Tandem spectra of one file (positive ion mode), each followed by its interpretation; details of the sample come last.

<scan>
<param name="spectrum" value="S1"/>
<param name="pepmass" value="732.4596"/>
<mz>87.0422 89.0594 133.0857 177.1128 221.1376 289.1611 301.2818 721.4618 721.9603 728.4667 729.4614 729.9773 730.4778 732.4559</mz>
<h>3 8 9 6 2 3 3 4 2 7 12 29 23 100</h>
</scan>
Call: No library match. Formula: undetermined. Fragments with one fitting formula: 133.0857 C6H13O3+, 89.0594 C4H9O2+. Possible markers: 133.0857 (polyethylene glycol unit), 89.0594 (polyethylene glycol unit). Retention time: 6.2 min.

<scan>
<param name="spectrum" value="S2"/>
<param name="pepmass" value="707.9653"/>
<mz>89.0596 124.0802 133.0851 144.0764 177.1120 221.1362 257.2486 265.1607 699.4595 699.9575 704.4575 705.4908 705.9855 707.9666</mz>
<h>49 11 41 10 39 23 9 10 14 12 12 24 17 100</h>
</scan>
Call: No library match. Formula: undetermined. Fragments with one fitting formula: 144.0764 C5H10N3O2+, 89.0596 C4H9O2+. Possible markers: 89.0596 (polyethylene glycol unit). Retention time: 6.2 min.

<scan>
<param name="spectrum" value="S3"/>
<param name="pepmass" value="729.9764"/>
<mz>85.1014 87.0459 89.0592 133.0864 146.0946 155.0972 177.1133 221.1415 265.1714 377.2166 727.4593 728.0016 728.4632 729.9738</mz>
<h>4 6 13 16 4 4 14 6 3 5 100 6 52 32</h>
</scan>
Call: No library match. Formula: undetermined. Fragments with one fitting formula: 133.0864 C6H13O3+, 89.0592 C4H9O2+. Possible markers: 133.0864 (polyethylene glycol unit). Retention time: 6.2 min.

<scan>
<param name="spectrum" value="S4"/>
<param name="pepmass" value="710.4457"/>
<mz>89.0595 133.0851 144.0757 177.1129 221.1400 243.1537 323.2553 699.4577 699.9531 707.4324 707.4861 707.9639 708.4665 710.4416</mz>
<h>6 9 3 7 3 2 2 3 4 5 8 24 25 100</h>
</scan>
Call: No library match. Formula: undetermined. Fragments with one fitting formula: 89.0595 C4H9O2+. Possible markers: 89.0595 (polyethylene glycol unit). Retention time: 6.3 min.

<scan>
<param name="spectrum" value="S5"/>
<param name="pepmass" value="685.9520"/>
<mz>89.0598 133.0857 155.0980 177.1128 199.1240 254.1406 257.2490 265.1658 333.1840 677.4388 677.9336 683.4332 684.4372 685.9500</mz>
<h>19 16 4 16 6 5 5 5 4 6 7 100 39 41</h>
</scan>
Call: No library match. Formula: undetermined. Fragments with one fitting formula: 133.0857 C6H13O3+, 89.0598 C4H9O2+. Possible markers: 133.0857 (polyethylene glycol unit), 89.0598 (polyethylene glycol unit). Retention time: 6.3 min.

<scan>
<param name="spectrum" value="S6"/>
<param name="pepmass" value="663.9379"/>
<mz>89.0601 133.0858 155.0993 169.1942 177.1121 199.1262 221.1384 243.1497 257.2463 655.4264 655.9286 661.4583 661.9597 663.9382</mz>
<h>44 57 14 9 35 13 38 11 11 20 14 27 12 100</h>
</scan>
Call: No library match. Formula: undetermined. Fragments with one fitting formula: 169.1942 C12H25+, 133.0858 C6H13O3+, 89.0601 C4H9O2+. Possible markers: 133.0858 (polyethylene glycol unit), 89.0601 (polyethylene glycol unit). Retention time: 6.3 min.

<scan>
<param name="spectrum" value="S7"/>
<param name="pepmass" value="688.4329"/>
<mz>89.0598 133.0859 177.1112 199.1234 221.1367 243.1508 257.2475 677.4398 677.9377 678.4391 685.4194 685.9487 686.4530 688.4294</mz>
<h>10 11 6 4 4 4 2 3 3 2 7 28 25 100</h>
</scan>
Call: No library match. Formula: undetermined. Fragments with one fitting formula: 133.0859 C6H13O3+, 89.0598 C4H9O2+. Possible markers: 133.0859 (polyethylene glycol unit), 89.0598 (polyethylene glycol unit). Retention time: 6.3 min.

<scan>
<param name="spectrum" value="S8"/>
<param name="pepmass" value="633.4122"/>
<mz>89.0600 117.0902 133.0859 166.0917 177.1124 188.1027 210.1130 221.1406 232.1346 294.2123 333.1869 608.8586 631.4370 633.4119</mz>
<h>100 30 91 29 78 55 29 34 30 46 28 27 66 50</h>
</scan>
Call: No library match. Formula: undetermined. Fragments with one fitting formula: 133.0859 C6H13O3+, 89.0600 C4H9O2+. Possible markers: 133.0859 (polyethylene glycol unit), 89.0600 (polyethylene glycol unit). Retention time: 6.3 min.

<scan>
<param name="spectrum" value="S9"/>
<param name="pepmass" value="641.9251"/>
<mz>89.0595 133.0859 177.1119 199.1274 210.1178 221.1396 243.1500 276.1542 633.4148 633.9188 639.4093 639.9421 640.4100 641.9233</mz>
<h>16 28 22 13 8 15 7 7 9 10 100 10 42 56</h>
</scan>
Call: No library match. Formula: undetermined. Fragments with one fitting formula: 133.0859 C6H13O3+, 89.0595 C4H9O2+. Possible markers: 133.0859 (polyethylene glycol unit), 89.0595 (polyethylene glycol unit). Retention time: 6.3 min.

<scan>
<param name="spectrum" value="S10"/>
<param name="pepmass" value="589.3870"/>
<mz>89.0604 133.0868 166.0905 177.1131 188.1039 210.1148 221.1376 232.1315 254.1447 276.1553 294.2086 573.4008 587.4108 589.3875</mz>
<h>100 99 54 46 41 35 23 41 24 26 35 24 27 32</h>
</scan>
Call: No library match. Formula: undetermined. Retention time: 6.3 min.

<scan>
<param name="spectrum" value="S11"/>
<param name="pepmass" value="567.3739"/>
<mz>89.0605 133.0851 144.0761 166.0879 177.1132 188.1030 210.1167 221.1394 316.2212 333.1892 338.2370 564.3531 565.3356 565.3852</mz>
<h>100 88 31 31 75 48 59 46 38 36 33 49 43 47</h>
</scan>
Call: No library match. Formula: undetermined. Fragments with one fitting formula: 144.0761 C5H10N3O2+. Retention time: 6.3 min.

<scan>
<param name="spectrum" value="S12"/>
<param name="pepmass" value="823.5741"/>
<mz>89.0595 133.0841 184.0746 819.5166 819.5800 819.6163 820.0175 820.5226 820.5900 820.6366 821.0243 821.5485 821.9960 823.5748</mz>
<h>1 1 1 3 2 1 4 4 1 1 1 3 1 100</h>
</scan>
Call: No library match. Formula: undetermined. Fragments with one fitting formula: 89.0595 C4H9O2+. Possible markers: 89.0595 (polyethylene glycol unit). Retention time: 6.7 min.

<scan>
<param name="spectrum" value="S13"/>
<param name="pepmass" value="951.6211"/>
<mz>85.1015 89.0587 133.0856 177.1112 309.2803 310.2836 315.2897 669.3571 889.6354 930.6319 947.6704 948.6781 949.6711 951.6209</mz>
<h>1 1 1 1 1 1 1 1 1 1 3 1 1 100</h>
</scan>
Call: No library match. Formula: undetermined. Fragments with one fitting formula: 133.0856 C6H13O3+, 85.1015 C6H13+. Possible markers: 133.0856 (polyethylene glycol unit). Retention time: 7.1 min.

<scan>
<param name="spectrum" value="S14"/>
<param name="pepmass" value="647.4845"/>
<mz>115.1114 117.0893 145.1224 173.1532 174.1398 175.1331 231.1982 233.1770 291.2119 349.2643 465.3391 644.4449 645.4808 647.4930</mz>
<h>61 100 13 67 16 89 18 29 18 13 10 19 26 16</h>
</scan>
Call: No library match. Formula: undetermined. Fragments with one fitting formula: 145.1224 C8H17O2+, 115.1114 C7H15O+. Retention time: 8.7 min.

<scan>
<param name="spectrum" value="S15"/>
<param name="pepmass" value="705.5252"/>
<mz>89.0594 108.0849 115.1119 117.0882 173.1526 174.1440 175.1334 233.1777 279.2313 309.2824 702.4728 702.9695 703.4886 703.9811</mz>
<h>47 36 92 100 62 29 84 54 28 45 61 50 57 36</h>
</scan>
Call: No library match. Formula: undetermined. Fragments with one fitting formula: 115.1119 C7H15O+, 89.0594 C4H9O2+. Possible markers: 89.0594 (polyethylene glycol unit). Retention time: 9.1 min.
